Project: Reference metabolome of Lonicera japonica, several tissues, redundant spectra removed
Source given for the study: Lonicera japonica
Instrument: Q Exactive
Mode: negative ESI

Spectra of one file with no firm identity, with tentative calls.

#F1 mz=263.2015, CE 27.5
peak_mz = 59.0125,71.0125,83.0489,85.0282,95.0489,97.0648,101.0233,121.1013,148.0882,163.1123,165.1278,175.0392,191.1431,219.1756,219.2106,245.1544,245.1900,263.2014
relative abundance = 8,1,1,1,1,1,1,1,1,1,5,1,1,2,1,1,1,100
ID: Ion C17H27O2-, likely [M-H]- of C17H28O2; structure open.

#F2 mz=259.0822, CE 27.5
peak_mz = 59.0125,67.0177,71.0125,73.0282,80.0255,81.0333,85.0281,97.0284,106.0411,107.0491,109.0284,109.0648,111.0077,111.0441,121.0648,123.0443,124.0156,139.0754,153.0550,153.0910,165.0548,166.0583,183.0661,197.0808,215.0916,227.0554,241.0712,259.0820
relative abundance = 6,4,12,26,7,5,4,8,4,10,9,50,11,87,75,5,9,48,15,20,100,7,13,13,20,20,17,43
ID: Ion C11H15O7-, likely [M-H]- of C11H16O7; structure open.

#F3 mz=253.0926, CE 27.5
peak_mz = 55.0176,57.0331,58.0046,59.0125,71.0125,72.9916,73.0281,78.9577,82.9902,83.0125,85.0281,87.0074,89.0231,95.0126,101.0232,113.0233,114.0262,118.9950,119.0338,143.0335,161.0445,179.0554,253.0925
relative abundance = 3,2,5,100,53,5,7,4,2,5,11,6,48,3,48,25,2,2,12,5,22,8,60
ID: Tentative composition C9H17O8-. This spectrum alone may not be enough to confirm it.
